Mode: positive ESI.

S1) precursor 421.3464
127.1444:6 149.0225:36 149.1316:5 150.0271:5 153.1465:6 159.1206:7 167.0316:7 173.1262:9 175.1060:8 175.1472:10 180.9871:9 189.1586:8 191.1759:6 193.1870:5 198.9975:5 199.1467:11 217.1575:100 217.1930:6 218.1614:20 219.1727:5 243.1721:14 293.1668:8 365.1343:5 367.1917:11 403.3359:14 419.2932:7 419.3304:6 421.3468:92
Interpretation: Ion formula probably C30H45O+. Retention time: 6.2 min.
Fragment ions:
- 421.3468 precursor
- 403.3359 C30H43+ loss of H2O
- 243.1721 C17H23O+
- 219.1727 C15H23O+
- 217.1930 C16H25+
- 217.1575 C15H21O+
- 199.1467 C15H19+
- 175.1472 C13H19+
- 149.1316 C11H17+

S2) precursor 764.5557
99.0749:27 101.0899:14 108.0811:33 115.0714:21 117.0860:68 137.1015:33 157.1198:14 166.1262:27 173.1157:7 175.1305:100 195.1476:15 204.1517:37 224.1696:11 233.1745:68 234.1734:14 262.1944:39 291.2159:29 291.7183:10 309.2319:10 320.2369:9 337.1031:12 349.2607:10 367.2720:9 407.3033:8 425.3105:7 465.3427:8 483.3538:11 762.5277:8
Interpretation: A weak lead: HexCer 36:2;O3, C42H79NO9, [M+Na]+. This ion alone may not settle the call. Retention time: 6.2 min.
Fragment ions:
- 465.3427 C24H49O8+
- 425.3105 C21H45O8+
- 320.2369 C23H30N+
- 291.2159 C15H31O5+
- 233.1745 C12H25O4+
- 175.1305 C9H19O3+
- 173.1157 C9H17O3+
- 108.0811 C7H10N+

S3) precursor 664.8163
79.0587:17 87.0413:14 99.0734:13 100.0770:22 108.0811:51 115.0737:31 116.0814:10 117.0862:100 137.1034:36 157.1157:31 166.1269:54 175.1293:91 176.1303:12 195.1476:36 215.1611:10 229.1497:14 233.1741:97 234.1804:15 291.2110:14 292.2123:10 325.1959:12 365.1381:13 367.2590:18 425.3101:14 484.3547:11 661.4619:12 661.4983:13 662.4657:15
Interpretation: By mass alone: 108.0811 C7H10N+, 100.0770 C5H10NO+. No confident formula. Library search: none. Retention time: 6.2 min.

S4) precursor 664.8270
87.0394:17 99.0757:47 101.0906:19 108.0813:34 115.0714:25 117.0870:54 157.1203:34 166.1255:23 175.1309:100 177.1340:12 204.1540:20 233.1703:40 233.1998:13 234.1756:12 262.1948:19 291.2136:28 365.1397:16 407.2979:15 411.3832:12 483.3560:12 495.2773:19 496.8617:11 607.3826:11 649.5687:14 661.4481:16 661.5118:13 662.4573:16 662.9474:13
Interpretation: By mass alone: 108.0813 C7H10N+. No confident formula. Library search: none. Retention time: 6.2 min.

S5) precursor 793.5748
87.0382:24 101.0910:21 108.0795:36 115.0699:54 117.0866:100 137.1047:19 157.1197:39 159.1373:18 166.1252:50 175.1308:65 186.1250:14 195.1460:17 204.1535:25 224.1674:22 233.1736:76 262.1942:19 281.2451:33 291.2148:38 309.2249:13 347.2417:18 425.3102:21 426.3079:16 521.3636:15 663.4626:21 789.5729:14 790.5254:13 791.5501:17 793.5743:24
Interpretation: Ion formula probably C44H83NaO8P+. This ion alone may not settle the call. Retention time: 6.3 min.

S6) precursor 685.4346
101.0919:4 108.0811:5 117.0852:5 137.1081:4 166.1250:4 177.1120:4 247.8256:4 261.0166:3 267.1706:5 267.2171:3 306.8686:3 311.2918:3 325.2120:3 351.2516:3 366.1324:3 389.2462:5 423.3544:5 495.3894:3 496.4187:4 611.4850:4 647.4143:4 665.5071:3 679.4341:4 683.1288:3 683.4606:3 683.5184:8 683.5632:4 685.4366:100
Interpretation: Ion formula C42H63NaO4P+; adduct and structure open. This ion alone may not settle the call. Retention time: 6.3 min.

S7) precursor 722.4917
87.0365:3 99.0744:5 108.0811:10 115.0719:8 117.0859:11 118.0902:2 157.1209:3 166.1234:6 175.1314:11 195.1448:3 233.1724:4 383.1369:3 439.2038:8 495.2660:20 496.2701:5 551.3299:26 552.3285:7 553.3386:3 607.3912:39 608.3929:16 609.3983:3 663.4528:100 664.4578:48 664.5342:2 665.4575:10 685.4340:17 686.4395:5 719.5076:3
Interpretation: By mass alone: 166.1234 C10H16NO+, 108.0811 C7H10N+. No confident formula. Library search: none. Retention time: 6.3 min.

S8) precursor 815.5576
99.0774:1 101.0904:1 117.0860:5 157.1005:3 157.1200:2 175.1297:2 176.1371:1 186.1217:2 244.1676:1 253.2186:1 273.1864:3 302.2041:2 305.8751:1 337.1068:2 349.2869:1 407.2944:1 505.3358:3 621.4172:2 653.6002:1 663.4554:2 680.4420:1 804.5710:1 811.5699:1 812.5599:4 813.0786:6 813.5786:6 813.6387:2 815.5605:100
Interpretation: Ion formula probably C46H81NaO8P+. This ion alone may not settle the call. Retention time: 6.4 min.

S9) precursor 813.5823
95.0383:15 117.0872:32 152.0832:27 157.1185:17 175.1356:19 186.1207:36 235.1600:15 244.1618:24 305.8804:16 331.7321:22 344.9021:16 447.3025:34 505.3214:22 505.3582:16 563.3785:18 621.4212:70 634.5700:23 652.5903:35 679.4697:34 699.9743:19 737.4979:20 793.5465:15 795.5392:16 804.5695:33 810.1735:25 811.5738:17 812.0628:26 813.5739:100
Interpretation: Ion formula probably C47H83NaO7P+. This ion alone may not settle the call. Retention time: 6.4 min.

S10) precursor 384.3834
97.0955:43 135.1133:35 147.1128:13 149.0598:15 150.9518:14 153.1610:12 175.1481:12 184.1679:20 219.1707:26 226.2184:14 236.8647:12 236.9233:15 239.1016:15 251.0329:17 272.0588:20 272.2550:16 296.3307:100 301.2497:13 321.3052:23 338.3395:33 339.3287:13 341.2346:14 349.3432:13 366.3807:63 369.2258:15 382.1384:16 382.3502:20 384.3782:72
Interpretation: Ion formula probably C24H50NO2+. Retention time: 6.4 min.

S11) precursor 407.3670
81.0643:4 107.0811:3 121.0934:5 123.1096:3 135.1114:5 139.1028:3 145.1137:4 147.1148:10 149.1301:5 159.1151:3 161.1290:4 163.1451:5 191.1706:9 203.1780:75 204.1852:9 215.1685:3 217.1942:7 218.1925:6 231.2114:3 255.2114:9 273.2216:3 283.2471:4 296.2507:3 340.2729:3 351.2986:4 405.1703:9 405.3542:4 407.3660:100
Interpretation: Ion formula C30H47+; adduct and structure open. A better scan would help confirm this. Retention time: 6.4 min.
Fragment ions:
- 407.3660 precursor
- 255.2114 C19H27+
- 231.2114 C17H27+
- 217.1942 C16H25+
- 203.1780 C15H23+
- 159.1151 C12H15+
- 147.1148 C11H15+

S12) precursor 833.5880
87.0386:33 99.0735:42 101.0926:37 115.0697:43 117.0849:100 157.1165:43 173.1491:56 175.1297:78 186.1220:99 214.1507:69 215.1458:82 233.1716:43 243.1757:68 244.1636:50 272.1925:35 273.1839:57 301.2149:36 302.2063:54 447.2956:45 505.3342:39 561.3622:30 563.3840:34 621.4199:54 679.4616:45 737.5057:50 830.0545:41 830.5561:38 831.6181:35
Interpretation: Ion formula probably C48H83NO8P+. What was isolated is the M+1 isotope of that ion. Retention time: 6.5 min.

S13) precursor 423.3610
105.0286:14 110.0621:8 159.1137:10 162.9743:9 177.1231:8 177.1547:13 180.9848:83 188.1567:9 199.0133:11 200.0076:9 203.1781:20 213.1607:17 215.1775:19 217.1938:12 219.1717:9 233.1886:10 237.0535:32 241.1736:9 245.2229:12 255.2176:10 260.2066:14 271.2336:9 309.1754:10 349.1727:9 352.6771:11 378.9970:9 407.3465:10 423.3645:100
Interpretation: Ion formula probably C30H47O+. The call may need more than this one scan. Much of the strong signal is not assigned to this ion. Retention time: 6.6 min.

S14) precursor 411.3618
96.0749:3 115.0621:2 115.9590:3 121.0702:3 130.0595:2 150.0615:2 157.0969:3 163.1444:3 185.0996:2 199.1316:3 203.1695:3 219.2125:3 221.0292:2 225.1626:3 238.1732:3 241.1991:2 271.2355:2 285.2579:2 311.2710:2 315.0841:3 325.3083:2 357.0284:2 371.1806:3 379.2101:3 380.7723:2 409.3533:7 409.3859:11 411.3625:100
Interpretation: Ion formula probably C29H47O+. A better scan would help confirm this. Retention time: 6.6 min.

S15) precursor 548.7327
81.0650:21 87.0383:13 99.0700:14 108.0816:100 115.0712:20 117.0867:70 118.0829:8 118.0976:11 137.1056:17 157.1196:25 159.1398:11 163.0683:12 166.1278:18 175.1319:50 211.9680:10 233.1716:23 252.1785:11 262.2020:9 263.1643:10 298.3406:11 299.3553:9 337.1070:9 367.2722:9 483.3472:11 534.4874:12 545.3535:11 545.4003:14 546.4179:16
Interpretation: By mass alone: 118.0976 C4H12N3O+, 108.0816 C7H10N+. No confident formula. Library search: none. Retention time: 6.6 min.

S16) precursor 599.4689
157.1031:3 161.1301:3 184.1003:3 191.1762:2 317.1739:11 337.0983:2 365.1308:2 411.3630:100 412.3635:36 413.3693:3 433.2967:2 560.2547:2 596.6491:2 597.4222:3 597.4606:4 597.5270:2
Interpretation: Ion formula probably C38H63O5+. A better scan would help confirm this. Retention time: 6.6 min.
Fragment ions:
- 411.3630 C29H47O+
- 317.1739 C19H25O4+
Ranked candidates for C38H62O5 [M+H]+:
- CCC(CCC(C)C1CCC2C3C(=O)C=C4CC(OC(=O)CCCCCCCC(=O)O)CCC4(C)C3CCC12C)C(C)C (in silico) 11%
- not listed 89%

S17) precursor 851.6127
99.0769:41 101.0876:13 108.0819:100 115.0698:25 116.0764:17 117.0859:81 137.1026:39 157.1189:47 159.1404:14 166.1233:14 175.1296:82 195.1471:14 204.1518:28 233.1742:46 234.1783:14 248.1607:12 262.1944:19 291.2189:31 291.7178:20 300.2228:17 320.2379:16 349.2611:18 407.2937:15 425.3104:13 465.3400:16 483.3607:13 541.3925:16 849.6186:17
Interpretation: By mass alone: 166.1233 C10H16NO+, 108.0819 C7H10N+. No confident formula. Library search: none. Retention time: 6.7 min.

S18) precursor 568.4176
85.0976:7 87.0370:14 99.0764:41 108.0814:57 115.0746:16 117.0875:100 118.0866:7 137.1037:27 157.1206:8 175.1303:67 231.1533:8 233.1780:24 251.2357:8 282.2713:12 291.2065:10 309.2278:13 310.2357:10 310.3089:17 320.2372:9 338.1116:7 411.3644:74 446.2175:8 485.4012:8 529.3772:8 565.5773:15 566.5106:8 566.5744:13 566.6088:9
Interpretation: By mass alone: 118.0866 C5H12NO2+, 108.0814 C7H10N+. No confident formula. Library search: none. Retention time: 6.7 min.

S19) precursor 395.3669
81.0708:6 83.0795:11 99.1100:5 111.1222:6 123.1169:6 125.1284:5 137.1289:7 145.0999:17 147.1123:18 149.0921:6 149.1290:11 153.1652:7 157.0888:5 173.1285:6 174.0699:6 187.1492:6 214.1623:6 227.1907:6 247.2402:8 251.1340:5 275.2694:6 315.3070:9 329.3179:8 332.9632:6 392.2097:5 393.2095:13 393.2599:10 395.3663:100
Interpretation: Ion formula probably C29H47+. A better scan would help confirm this. Retention time: 6.7 min.

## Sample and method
Sample origin: Homo sapiens
Acquired on: maXis
This injection: clinical group: healthy; material: skin
Dataset: DrugMetabolism
Keywords: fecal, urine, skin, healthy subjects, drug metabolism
